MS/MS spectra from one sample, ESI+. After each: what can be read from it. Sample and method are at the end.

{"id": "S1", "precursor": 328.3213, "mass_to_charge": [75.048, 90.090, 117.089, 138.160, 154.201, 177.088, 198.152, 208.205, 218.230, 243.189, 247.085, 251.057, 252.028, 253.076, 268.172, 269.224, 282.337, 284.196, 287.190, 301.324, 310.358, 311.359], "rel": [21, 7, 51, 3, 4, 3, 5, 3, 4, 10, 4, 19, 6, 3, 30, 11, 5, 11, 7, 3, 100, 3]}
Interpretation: Ion formula probably C20H42NO2+. Some main peaks are unassigned, so the spectrum may be mixed. It comes off at 568 s.

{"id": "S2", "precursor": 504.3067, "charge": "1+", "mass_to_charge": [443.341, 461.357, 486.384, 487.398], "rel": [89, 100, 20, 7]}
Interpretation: Ion formula probably C23H48NNaO7P+. This scan alone may not settle the call. Some main peaks are unassigned, so the spectrum may be mixed. It comes off at 574 s.

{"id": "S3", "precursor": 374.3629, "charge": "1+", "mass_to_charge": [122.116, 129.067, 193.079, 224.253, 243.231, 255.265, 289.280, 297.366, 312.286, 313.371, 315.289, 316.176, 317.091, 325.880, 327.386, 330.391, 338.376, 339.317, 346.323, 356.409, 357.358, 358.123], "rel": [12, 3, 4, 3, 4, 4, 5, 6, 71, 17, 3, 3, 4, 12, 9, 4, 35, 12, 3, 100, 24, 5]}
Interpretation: Ion formula probably C22H48NO3+. This ion alone may not settle the call. Some main peaks are unassigned, so the spectrum may be mixed. It comes off at 570 s.

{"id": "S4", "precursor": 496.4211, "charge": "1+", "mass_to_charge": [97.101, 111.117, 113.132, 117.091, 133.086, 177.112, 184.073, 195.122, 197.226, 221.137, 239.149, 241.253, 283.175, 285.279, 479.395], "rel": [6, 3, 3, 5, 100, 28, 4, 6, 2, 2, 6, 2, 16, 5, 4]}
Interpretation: [M+NH4]+ of C26H54O7; a weak lead is 3,6,9,12,15,18-Hexaoxadotriacontan-1-ol, CCCCCCCCCCCCCCOCCOCCOCCOCCOCCOCCO or something close to it. (p = 0.50). It comes off at 544 s.
Ranked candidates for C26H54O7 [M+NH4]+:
3,6,9,12,15,18-Hexaoxadotriacontan-1-ol, CCCCCCCCCCCCCCOCCOCCOCCOCCOCCOCCO: 0.41
CCCCCCCCCCCCC(C)OCCOCCOCCOCCOCCOCCO (in silico): 0.07
other: 0.52
Fragment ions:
m/z 97.101 C7H13+
m/z 117.091 C6H13O2+
m/z 195.122 C8H19O5+
m/z 239.149 C10H23O6+
m/z 283.175 C12H27O7+

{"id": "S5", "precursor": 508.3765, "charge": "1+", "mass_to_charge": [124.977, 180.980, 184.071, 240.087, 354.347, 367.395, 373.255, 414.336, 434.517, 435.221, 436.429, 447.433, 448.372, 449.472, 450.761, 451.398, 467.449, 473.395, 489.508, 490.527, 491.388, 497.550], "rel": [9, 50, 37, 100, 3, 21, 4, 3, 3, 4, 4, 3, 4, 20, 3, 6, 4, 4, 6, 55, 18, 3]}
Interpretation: Ion formula probably C26H55NO6P+. Some main peaks are unassigned, so the spectrum may be mixed. It comes off at 592 s.

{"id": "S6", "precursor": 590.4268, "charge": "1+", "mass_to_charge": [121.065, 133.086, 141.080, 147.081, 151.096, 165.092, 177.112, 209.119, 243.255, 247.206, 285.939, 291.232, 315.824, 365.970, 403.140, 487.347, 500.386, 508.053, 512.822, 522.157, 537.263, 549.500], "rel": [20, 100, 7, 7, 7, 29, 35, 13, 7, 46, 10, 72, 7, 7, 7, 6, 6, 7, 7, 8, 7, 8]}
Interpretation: [M+NH4]+ of C31H56O9; a weak lead is CCCCCCCCCc1ccc(OCCOCCOCCOCCOCCOCCOCCOCCO)cc1 or something close to it. (p = 0.52). It comes off at 540 s.
Ranked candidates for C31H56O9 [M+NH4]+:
CCCCCCCCCc1ccc(OCCOCCOCCOCCOCCOCCOCCOCCO)cc1: 0.33
CCC(C)CCC(CC)c1ccc(OCCOCCOCCOCCOCCOCCOCCOCCO)cc1: 0.04
CCCCCCC(C)(C)c1ccc(OCCOCCOCCOCCOCCOCCOCCOCCO)cc1: 0.04
CCCCC(CCCC)c1ccc(OCCOCCOCCOCCOCCOCCOCCOCCO)cc1: 0.03
other: 0.56
Fragment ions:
m/z 121.065 C8H9O+
m/z 147.081 C10H11O+
m/z 151.096 C6H15O4+
m/z 165.092 C10H13O2+
m/z 209.119 C15H15N+•
m/z 247.206 C17H27O+
m/z 291.232 C19H31O2+

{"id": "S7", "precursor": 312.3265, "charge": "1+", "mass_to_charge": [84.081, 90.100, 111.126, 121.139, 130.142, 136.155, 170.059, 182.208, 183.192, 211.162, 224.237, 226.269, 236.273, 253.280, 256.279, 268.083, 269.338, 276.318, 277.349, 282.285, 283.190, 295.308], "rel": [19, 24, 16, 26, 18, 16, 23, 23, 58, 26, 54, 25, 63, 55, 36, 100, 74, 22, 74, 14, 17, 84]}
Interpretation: Ion formula probably C20H42NO+. Some main peaks are unassigned, so the spectrum may be mixed. It comes off at 602 s.

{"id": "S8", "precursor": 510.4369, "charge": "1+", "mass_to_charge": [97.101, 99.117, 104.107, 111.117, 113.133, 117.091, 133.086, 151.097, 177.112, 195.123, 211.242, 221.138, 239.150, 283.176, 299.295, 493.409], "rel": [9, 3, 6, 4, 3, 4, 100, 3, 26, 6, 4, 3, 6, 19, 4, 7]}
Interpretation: [M+NH4]+ of C27H56O7; a weak lead is CCCCCCCCCCCCCCCOCCOCCOCCOCCOCCOCCO or something close to it. Likely class: Organooxygen compounds. (p = 0.53). It comes off at 601 s.
Ranked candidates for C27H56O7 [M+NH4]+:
CCCCCCCCCCCCCCCOCCOCCOCCOCCOCCOCCO: 0.27
other: 0.73
Fragment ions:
m/z 97.101 C7H13+
m/z 111.117 C8H15+
m/z 117.091 C6H13O2+
m/z 195.123 C8H19O5+
m/z 211.242 C15H31+
m/z 239.150 C10H23O6+
m/z 283.176 C12H27O7+
m/z 493.409 C27H57O7+ (NH3 lost)

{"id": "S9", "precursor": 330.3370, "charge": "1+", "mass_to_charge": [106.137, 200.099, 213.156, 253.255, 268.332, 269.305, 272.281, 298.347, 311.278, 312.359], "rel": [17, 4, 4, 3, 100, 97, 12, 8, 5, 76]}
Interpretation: Ion formula probably C20H44NO2+. This scan alone may not settle the call. Some main peaks are unassigned, so the spectrum may be mixed. It comes off at 583 s.

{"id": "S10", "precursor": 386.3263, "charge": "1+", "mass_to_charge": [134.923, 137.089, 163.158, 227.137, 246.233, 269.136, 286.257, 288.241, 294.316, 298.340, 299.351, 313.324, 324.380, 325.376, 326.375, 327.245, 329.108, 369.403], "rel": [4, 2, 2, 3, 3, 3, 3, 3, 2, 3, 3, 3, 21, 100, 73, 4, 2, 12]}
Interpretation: Ion formula probably C22H44NO4+. Some main peaks are unassigned, so the spectrum may be mixed. It comes off at 599 s.

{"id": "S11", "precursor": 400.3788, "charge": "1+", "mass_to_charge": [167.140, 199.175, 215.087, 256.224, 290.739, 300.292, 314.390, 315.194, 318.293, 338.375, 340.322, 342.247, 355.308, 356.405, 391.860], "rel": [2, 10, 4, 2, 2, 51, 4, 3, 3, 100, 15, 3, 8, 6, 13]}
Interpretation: Ion formula C24H50NO3+; adduct and structure open. It comes off at 577 s.

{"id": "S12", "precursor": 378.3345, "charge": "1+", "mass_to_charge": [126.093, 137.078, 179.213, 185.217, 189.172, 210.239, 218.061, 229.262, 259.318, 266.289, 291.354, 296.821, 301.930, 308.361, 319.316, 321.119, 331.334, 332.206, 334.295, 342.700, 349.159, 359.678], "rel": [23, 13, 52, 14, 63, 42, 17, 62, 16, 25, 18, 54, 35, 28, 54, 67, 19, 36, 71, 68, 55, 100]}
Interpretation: Ion formula probably C22H45NNaO2+. This ion alone may not settle the call. Some main peaks are unassigned, so the spectrum may be mixed. It comes off at 603 s.

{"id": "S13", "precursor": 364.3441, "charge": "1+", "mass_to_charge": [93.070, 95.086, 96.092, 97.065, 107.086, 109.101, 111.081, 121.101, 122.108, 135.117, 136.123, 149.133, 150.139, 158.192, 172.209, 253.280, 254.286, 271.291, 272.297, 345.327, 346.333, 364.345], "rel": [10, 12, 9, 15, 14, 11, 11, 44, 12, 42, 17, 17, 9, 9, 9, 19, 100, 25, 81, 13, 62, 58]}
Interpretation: Precursor loses H2O to 346.333. Fragments with one fitting formula: 149.133 C11H17+, 135.117 C10H15+, 121.101 C9H13+, 111.081 C7H11O+, 109.101 C8H13+, 107.086 C8H11+, 97.065 C6H9O+, 95.086 C7H11+, 93.070 C7H9+. No formula scored well. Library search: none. It comes off at 600 s.

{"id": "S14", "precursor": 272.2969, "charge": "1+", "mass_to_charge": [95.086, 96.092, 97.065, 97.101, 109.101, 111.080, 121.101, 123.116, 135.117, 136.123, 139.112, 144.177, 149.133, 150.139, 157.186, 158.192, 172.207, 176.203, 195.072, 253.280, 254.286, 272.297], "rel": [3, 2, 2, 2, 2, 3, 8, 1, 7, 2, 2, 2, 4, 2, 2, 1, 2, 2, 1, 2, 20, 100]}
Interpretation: Precursor loses H2O to 254.286. No formula scored well. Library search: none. It comes off at 604 s.

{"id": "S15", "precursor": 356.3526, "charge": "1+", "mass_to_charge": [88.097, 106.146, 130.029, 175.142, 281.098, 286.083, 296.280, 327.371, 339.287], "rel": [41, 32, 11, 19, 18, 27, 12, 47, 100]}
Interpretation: Ion formula probably C22H46NO2+. Some main peaks are unassigned, so the spectrum may be mixed. It comes off at 576 s.

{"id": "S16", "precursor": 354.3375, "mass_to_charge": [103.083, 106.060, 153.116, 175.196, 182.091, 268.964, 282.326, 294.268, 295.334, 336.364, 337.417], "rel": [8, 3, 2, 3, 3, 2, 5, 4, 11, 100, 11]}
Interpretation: Ion formula probably C22H44NO2+. This scan alone may not settle the call. Some main peaks are unassigned, so the spectrum may be mixed. It comes off at 598 s.

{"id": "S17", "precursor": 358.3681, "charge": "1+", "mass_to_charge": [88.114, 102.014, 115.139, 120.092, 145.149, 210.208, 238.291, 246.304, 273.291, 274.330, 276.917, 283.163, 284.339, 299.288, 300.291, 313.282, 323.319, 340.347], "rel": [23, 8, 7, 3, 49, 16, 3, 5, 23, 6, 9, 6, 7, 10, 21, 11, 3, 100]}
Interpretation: Ion formula C22H48NO2+; adduct and structure open. It comes off at 539 s.

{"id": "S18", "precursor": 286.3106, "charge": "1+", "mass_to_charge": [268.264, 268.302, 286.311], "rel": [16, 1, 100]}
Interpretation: Ion formula probably C18H40NO+. This scan alone may not settle the call. It comes off at 545 s.

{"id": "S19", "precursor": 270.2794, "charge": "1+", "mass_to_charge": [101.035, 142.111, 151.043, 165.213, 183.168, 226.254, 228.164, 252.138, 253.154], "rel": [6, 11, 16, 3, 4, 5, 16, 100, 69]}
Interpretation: Ion formula probably C17H36NO+. Some main peaks are unassigned, so the spectrum may be mixed. It comes off at 587 s.

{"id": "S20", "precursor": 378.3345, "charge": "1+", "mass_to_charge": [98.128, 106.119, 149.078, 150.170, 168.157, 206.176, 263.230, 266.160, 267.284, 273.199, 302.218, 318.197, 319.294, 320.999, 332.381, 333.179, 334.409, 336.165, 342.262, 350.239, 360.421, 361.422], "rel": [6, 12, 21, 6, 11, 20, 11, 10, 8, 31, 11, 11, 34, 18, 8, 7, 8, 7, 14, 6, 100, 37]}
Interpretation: Ion formula probably C22H45NNaO2+. This ion alone may not settle the call. Some main peaks are unassigned, so the spectrum may be mixed. It comes off at 573 s.

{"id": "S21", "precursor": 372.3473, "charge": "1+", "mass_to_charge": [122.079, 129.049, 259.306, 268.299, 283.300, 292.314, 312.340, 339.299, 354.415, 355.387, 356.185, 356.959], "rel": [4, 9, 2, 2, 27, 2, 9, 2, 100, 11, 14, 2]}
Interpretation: Ion formula probably C22H46NO3+. Some main peaks are unassigned, so the spectrum may be mixed. It comes off at 550 s.

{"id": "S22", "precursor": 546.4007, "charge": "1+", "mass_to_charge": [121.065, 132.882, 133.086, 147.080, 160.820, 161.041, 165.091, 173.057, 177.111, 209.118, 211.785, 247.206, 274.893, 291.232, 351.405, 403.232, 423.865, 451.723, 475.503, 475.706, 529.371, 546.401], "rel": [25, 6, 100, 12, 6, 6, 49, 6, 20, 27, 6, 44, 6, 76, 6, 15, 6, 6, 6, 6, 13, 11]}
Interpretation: [M+NH4]+ of C29H52O8; a weak lead is CCCCCCCCCc1ccc(OCCOCCOCCOCCOCCOCCOCCO)cc1 or something close to it. (p = 0.51). It comes off at 549 s.
Ranked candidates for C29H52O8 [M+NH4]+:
CCCCCCCCCc1ccc(OCCOCCOCCOCCOCCOCCOCCO)cc1: 0.21
CCCCCCC(C)(C)c1ccc(OCCOCCOCCOCCOCCOCCOCCO)cc1: 0.17
other: 0.62
Fragment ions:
m/z 121.065 C8H9O+
m/z 147.080 C10H11O+
m/z 165.091 C10H13O2+
m/z 209.118 C12H17O3+
m/z 247.206 C17H27O+
m/z 291.232 C19H31O2+
m/z 403.232 C20H35O8+
m/z 546.401 precursor

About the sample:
Organism: Homo sapiens
Mass spectrometer: LTQ Orbitrap Velos
Study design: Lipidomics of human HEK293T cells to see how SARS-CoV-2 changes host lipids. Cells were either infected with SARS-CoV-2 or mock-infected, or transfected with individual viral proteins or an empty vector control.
Time: 48 h
Strain: HEK293T
Material: cells
Treatment: viral protein E plasmid
Dataset: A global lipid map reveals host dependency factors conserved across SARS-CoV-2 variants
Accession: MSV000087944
